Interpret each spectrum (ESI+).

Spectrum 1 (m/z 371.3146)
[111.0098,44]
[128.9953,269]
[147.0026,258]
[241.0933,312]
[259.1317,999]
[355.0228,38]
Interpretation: Ion formula C22H43O4+; adduct and structure open. A better scan would help confirm this. Much of the strong signal is not assigned to this ion. RT 26.4 min.

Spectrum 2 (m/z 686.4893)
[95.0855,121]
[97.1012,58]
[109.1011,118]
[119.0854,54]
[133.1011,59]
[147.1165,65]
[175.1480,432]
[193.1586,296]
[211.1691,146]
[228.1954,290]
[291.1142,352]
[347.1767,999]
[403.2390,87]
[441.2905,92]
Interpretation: Formula candidates: C41H69NO5P+ (score 0.31, explains 97%). Small ions: 147.1165 C11H15+, 109.1011 C8H13+, 95.0855 C7H11+. RT 26.4 min.

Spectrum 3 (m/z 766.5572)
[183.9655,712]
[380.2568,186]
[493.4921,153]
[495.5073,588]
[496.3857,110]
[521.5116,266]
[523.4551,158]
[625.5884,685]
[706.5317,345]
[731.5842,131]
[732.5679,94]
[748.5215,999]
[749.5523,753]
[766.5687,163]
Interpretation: Best ion formula, uncertain: C40H81NO10P+. A better scan would help confirm this. RT 26.4 min.

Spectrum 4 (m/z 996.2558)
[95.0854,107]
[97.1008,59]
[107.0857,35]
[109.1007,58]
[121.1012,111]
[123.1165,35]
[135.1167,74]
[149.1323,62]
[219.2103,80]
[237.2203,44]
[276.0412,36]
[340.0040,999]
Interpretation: Small ions: 135.1167 C10H15+, 121.1012 C9H13+, 95.0854 C7H11+. RT 26.5 min.

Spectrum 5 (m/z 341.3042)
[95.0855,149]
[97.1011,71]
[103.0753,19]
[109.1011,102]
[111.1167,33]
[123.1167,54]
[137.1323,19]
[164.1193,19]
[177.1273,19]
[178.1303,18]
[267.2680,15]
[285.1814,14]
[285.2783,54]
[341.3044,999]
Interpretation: Assigned ions: 109.1011 C8H13+, 95.0855 C7H11+. Probably MG 18:0, C21H42O4, as [M+H-H2O]+. RT 26.5 min.

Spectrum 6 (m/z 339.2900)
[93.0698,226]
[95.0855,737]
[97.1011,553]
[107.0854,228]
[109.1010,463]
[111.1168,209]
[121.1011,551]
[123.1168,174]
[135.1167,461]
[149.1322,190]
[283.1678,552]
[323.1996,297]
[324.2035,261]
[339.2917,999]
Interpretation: Small ions: 121.1011 C9H13+, 97.1011 C7H13+, 95.0855 C7H11+. RT 26.6 min.

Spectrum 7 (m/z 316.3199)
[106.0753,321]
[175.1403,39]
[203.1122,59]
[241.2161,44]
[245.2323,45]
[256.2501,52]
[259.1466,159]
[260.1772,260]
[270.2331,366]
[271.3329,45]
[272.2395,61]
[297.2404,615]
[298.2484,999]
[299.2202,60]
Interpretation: Best ion formula, uncertain: C19H42NO2+. A better scan would help confirm this. RT 26.6 min.

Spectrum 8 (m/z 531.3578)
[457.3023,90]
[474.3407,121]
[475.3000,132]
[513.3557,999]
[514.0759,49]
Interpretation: Best ion formula, uncertain: C32H52O4P+. Another ion of the same compound would help confirm this. Much of the strong signal is not assigned to this ion. RT 26.7 min.

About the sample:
Organism: Homo sapiens
Acquired on: LTQ Orbitrap Velos
Preparation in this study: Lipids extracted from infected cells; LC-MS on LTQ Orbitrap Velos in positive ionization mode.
Treatment: icSARS-CoV delta ORF6 mutant infection
Strain: 2B4
Time: 12 h post-infection
Material: cells
Dose: MOI 5
Method: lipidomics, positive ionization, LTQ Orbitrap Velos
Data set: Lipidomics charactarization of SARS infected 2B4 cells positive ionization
